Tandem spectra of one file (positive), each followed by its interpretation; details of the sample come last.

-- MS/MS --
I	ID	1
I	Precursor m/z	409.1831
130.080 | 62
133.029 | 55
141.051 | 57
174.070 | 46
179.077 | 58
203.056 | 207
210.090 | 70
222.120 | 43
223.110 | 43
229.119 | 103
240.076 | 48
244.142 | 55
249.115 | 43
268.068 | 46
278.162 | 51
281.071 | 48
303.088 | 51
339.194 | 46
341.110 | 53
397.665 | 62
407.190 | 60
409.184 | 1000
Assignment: Neutral losses: C6H12O6 to 229.119. Ion formula probably C19H30NaO8+. This ion alone may not settle the call. Elutes at 136 s.

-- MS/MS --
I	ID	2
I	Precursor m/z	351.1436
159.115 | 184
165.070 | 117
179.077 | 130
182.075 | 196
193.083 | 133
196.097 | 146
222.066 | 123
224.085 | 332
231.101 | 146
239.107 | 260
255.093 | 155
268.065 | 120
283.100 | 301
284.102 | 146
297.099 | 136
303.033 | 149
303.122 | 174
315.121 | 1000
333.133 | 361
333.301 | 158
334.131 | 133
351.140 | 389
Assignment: Neutral losses: H2O to 333.133, 2 H2O to 315.121. Ion formula probably C18H23O7+. Elutes at 140 s.

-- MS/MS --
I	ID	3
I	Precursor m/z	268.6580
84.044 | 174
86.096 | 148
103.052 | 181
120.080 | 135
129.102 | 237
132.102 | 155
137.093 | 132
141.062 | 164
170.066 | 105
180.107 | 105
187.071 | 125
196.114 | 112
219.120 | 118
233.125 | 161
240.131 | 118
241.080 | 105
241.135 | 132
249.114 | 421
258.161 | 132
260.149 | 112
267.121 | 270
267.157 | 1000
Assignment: No confident formula. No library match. Elutes at 140 s.

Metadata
Source: Homo sapiens
Mass spectrometer: maXis
Sample: material: feces
Title: Danone fermentation study
